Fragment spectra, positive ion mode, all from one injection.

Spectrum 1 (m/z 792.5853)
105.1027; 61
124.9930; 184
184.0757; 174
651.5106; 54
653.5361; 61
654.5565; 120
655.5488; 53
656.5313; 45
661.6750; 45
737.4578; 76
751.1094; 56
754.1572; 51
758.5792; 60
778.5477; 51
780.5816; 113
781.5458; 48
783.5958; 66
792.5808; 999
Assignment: Small ions: 105.1027 C4H13N2O+. Formula: undetermined. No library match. It comes off at 10.9 min.

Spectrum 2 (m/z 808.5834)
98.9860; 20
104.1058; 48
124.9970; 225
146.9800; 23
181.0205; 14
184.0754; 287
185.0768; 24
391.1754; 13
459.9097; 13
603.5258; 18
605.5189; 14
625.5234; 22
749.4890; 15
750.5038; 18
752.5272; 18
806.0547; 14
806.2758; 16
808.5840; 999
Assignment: Probably PC 38:5, C46H82NO8P, as [M+H]+. Estimated probability 0.75. It comes off at 11.0 min.
Annotated peaks: 104.1058 C5H14NO+; 184.0754 C12H10NO+; 750.5038 C42H73NO8P+ (C4H10 lost); 808.5840 C46H83NO8P+ precursor

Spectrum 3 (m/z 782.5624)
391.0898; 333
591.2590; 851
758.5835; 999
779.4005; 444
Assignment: Tentative composition C44H81NO8P+. It comes off at 12.1 min.

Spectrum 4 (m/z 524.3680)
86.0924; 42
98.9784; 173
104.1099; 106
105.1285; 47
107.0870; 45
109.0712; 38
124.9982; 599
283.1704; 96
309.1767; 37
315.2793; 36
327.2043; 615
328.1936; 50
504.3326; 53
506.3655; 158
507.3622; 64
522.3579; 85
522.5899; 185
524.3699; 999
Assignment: Composition C26H55NO7P+; not identified further. It comes off at 10.7 min.

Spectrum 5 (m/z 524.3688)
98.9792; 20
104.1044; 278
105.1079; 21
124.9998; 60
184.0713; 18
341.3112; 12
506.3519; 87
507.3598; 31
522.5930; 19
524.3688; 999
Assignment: Composition C26H55NO7P+; not identified further. It comes off at 11.2 min.

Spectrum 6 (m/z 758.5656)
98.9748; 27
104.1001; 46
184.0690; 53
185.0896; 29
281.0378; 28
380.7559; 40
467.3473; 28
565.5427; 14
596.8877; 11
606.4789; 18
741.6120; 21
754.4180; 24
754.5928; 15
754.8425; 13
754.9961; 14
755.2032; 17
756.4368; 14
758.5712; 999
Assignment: Composition C42H81NO8P+; not identified further. It comes off at 12.0 min.

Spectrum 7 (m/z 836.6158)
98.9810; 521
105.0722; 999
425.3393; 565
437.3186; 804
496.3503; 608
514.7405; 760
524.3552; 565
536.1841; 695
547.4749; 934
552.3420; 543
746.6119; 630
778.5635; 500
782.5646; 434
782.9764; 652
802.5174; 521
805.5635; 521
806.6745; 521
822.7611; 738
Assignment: Tentative composition C48H87NO8P+. A better scan would help confirm this. It comes off at 11.1 min.

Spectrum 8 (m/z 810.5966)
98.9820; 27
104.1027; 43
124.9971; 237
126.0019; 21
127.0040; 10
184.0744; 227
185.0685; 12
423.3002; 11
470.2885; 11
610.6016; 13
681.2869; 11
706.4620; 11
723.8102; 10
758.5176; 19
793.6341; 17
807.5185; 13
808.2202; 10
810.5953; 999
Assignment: Tentative composition C46H85NO8P+. A better scan would help confirm this. It comes off at 10.8 min.

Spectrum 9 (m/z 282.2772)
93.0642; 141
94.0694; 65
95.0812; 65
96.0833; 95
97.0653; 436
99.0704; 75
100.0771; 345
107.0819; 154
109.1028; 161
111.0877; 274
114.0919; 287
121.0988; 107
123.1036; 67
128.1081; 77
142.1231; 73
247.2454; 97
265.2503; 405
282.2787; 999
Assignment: Probably FA 18:1 amide, C18H35NO, as [M+H]+. It comes off at 11.2 min.

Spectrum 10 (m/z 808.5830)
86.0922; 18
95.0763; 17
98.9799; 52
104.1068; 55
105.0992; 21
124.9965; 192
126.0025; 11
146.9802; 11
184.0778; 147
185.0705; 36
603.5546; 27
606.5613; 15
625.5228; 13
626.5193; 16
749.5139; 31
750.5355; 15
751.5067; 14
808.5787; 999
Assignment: Tentative composition C46H83NO8P+. It comes off at 11.6 min.

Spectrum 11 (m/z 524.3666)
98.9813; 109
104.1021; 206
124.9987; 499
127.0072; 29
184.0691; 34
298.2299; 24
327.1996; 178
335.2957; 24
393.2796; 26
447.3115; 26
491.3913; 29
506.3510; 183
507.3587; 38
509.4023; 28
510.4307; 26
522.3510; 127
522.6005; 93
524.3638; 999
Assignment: Composition C26H55NO7P+; not identified further. It comes off at 10.8 min.

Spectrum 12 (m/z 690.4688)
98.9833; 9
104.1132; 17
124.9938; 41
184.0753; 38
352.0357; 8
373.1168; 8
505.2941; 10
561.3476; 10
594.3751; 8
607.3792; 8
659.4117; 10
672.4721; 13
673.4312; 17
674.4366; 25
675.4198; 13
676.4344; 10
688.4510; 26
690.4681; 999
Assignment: Tentative composition C36H69NO9P+. A better scan would help confirm this. It comes off at 11.7 min.

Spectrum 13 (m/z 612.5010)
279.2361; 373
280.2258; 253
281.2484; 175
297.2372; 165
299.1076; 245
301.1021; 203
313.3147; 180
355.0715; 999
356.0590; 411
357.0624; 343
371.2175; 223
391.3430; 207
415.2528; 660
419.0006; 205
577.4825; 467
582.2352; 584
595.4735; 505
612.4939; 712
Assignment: Neutral losses: NH3 to 595.4735. Formula: undetermined. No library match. It comes off at 12.0 min.

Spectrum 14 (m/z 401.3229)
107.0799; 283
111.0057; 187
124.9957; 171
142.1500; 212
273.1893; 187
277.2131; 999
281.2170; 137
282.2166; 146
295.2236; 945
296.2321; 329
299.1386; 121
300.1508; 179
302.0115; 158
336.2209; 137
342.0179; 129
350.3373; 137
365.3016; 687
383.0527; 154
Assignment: Neutral losses: 2 H2O to 365.3016. Small ions: 107.0799 C3H11N2O2+. Formula: undetermined. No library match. It comes off at 10.6 min.

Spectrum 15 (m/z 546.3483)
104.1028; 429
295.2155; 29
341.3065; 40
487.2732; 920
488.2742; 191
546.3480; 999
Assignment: Probably LPC 18:0, C26H54NO7P, as [M+Na]+. A better scan would help confirm this. Estimated probability 0.81. It comes off at 11.1 min.
Annotated peaks: 487.2732 C23H45NaO7P+ (C3H9N lost); 546.3480 C26H54NNaO7P+ precursor

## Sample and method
Organism or sample type: Homo sapiens
MS platform: micrOTOF-Q II
Study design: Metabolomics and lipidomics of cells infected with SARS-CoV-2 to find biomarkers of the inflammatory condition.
Method: HPLC-MS, micrOTOF-Q II
Study: Study on the metabolomics and lipidomics approach of cells infected by SARS-CoV-2 virus (Brazil)
Keywords: mass spectrometry, metabolomics, lipidomics, SARS-CoV-2
